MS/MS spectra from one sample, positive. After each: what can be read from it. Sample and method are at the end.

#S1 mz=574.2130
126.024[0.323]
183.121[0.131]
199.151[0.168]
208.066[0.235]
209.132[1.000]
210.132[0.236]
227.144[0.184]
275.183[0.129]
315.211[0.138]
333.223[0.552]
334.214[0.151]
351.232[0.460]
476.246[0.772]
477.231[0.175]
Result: Tentative composition C26H40NO9S2+. (p = 0.52). Observed at 3.9 min.
Peaks: 126.024: C2H8NO3S+; 183.121: C11H19S+; 199.151: C12H23S+; 208.066: C7H14NO4S+; 209.132: C16H17+; 227.144: C16H19O+; 315.211: C24H27+; 351.232: C24H31O2+; 476.246: C26H38NO5S+; 477.231: C26H37O6S+

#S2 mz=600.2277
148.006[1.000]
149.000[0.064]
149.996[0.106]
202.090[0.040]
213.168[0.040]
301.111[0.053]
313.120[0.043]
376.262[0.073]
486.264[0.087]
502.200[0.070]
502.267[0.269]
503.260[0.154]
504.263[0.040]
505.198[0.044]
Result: Tentative composition C26H43NNaO9S2+. Likely class: Steroids and steroid derivatives. (p = 0.66). Observed at 4.1 min.
Peaks: 148.006: C4H6NO3S+; 213.168: C13H25S+; 503.260: C26H40NaO8+

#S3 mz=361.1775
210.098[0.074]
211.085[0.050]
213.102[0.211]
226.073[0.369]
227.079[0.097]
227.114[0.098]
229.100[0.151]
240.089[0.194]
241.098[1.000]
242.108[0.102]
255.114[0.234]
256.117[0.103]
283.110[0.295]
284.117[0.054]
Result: Likely formula C19H24N2O5 ([M+H]+, ion C19H25N2O5+). (p = 0.89). Observed at 4.2 min.
Peaks: 213.102: C13H13N2O+; 226.073: C10H12NO5+; 229.100: C18H13+; 240.089: C11H14NO5+; 241.098: C14H13N2O2+; 255.114: C15H15N2O2+; 283.110: C16H15N2O3+

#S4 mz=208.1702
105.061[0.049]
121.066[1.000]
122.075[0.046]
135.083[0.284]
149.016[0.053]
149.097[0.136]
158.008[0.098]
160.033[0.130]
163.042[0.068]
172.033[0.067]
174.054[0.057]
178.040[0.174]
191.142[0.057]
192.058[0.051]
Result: Tentative composition C13H22NO+. (p = 0.56). Observed at 4.5 min.
Peaks: 121.066: C8H9O+; 149.097: C10H13O+; 191.142: C13H19O+

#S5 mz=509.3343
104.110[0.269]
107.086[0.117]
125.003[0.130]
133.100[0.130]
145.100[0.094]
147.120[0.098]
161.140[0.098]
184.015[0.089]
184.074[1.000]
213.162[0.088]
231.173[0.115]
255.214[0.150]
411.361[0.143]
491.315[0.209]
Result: Tentative composition C24H50N2O7P+. (p = 0.76). Observed at 6.1 min.
Peaks: 107.086: C8H11+; 133.100: C10H13+; 145.100: C11H13+; 184.015: C7H7NO3P+; 184.074: C5H15NO4P+; 213.162: C11H21N2O2+; 255.214: C19H27+; 411.361: C24H47N2O3+

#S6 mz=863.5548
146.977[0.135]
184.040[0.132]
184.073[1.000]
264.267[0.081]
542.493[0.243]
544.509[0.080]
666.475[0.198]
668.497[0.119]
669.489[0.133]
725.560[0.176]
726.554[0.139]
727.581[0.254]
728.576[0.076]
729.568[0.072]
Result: Tentative composition C47H80N2O10P+. (p = 0.52). Observed at 7.4 min.
Peaks: 184.040: C11H6NO2+; 184.073: C5H15NO4P+; 264.267: C18H34N+; 542.493: C36H64NO2+; 544.509: C36H66NO2+; 728.576: C45H79NO4P+

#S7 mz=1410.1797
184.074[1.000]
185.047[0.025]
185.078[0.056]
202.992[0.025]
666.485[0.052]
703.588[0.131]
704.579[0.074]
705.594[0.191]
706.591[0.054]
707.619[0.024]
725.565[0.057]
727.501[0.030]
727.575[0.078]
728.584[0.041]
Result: Likely the lipid SM 34:0;O2 (C39H81N2O6P, [2M+H]+). Another ion of the same compound would help confirm this. (p = 0.84). Observed at 7.7 min.

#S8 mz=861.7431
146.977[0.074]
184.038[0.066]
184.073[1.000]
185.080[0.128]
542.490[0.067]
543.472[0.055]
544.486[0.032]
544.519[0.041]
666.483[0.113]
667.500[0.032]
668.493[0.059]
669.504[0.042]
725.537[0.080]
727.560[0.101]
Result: A weak lead: PC O-41:1, C49H98NO7P, [M+NH4]+. (p = 0.61). Observed at 7.9 min.
Peaks: 184.038: C4H11NO5P+; 184.073: C5H15NO4P+; 185.080: C9H13O4+

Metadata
Source given for the study: animalia
Mass spectrometer: maXis
Preparation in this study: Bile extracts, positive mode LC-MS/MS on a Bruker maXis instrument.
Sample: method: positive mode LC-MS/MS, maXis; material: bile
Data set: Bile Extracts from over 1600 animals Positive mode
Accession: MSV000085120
